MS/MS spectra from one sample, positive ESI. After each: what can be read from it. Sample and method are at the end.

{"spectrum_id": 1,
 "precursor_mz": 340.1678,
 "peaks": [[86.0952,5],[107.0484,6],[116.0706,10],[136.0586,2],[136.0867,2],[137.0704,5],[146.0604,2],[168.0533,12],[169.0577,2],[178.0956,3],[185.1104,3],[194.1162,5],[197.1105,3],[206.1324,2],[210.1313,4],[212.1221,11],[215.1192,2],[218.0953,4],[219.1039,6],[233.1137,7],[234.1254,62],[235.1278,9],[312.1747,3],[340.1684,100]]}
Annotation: Best ion formula, uncertain: C19H22N3O3+. Observed at 172 s.
Assigned peaks: m/z 340.1684 C19H22N3O3+ precursor; m/z 218.0953 C16H12N+; m/z 194.1162 C11H16NO2+; m/z 178.0956 C9H12N3O+; m/z 137.0704 C7H9N2O+; m/z 116.0706 C5H10NO2+; m/z 107.0484 C7H7O+; m/z 86.0952 C5H12N+

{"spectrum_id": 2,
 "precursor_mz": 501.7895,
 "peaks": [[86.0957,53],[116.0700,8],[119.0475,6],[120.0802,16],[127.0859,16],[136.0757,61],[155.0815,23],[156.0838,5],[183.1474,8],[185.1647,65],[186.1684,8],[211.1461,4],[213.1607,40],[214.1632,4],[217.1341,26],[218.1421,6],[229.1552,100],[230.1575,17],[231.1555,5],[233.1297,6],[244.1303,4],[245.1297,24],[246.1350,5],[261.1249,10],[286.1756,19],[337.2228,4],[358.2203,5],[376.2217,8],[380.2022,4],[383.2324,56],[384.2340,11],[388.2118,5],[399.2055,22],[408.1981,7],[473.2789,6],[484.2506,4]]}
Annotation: By mass alone: 116.0700 C5H10NO2+, 86.0957 C5H12N+. Observed at 172 s.

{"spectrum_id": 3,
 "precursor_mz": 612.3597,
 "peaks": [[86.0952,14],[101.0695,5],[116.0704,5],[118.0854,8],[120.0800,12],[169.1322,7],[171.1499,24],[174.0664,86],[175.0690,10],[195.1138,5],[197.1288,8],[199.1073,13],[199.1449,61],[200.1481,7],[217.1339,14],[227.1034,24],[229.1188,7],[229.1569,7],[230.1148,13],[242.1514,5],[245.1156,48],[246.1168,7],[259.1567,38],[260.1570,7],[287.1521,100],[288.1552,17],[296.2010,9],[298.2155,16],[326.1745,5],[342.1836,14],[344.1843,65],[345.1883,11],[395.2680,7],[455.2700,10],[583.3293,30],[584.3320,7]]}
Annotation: By mass alone: 118.0854 C5H12NO2+, 101.0695 C4H9N2O+, 86.0952 C5H12N+. Observed at 172 s.

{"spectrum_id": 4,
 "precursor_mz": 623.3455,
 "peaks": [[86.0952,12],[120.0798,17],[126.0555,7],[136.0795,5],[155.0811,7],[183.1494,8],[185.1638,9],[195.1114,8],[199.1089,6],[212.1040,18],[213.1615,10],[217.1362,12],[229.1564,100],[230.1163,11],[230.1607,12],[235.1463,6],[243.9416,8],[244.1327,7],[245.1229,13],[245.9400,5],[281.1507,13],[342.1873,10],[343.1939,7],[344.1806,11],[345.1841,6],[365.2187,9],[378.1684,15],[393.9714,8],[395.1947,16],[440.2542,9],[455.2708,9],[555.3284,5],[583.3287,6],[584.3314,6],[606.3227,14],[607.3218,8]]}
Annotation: Best ion formula, uncertain: C29H47N6O9+. Observed at 174 s.
Assigned peaks: m/z 584.3314 C27H46N5O9+ (C2HN lost); m/z 583.3287 C28H47N4O9+ (CN2 lost); m/z 440.2542 C25H34N3O4+; m/z 395.1947 C18H27N4O6+; m/z 378.1684 C18H24N3O6+; m/z 344.1806 C15H26N3O6+; m/z 245.1229 C9H17N4O4+; m/z 244.1327 C15H18NO2+; m/z 235.1463 C18H19+; m/z 230.1163 C14H16NO2+; m/z 199.1089 C9H15N2O3+; m/z 195.1114 C10H15N2O2+; m/z 185.1638 C10H21N2O+; m/z 183.1494 C10H19N2O+; m/z 155.0811 C7H11N2O2+; m/z 126.0555 C6H8NO2+; m/z 120.0798 C8H10N+; m/z 86.0952 C5H12N+

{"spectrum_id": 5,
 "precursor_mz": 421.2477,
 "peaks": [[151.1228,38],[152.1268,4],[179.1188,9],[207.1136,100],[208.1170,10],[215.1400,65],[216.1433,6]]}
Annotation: C21H33N4O5+; most likely C21H32N4O5 as [M+H]+. No structure assigned. Class: Carboxylic acids and derivatives. Observed at 176 s.
Assigned peaks: m/z 215.1400 C10H19N2O3+; m/z 207.1136 C11H15N2O2+; m/z 179.1188 C10H15N2O+; m/z 151.1228 C9H15N2+

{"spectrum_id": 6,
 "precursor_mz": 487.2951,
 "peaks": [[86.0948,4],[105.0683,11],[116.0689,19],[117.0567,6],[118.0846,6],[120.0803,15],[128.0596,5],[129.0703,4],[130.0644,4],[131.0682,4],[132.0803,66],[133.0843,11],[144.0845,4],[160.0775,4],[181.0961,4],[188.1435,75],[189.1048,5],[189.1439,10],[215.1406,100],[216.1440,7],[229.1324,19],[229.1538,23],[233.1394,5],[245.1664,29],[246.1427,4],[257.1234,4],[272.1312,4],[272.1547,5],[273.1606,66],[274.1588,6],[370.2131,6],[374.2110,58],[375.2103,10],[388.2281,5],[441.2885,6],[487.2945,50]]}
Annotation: C26H39N4O5+; most likely C26H38N4O5 as [M+H]+. No structure assigned. Observed at 178 s.
Assigned peaks: m/z 487.2945 C26H39N4O5+ precursor; m/z 441.2885 C25H37N4O3+ (CH2O2 lost); m/z 374.2110 C25H28NO2+; m/z 370.2131 C21H28N3O3+; m/z 273.1606 C16H21N2O2+; m/z 257.1234 C10H17N4O4+; m/z 246.1427 C10H20N3O4+; m/z 245.1664 C15H21N2O+; m/z 229.1538 C11H21N2O3+; m/z 229.1324 C14H17N2O+; m/z 188.1435 C13H18N+; m/z 132.0803 C9H10N+; m/z 130.0644 C9H8N+; m/z 129.0703 C10H9+; m/z 120.0803 C8H10N+; m/z 105.0683 C8H9+; m/z 86.0948 C5H12N+

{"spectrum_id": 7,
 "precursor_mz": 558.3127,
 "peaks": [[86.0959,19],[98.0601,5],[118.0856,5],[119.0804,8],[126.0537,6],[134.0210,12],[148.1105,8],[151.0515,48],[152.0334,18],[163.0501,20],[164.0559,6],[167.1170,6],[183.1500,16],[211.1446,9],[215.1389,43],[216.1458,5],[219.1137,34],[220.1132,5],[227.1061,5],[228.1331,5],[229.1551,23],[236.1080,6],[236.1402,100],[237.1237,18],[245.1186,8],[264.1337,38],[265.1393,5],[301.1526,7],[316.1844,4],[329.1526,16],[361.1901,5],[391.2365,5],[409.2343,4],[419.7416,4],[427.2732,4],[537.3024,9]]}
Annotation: By mass alone: 118.0856 C5H12NO2+, 86.0959 C5H12N+. Observed at 178 s.

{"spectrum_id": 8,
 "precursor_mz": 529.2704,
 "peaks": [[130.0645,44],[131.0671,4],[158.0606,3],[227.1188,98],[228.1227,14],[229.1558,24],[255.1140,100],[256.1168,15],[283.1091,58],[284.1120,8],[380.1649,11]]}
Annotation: Best ion formula, uncertain: C27H37N4O7+. Another ion of the same compound would help confirm this. Observed at 181 s.
Assigned peaks: m/z 380.1649 C26H22NO2+; m/z 227.1188 C14H15N2O+; m/z 130.0645 C9H8N+

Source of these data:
Species: Escherichia coli
Acquired on: maXis 4G
Extract: solid-phase extraction, methanol eluate
Material: culture supernatant
Medium: tryptic soy broth
Title: AMG Bloom Attack
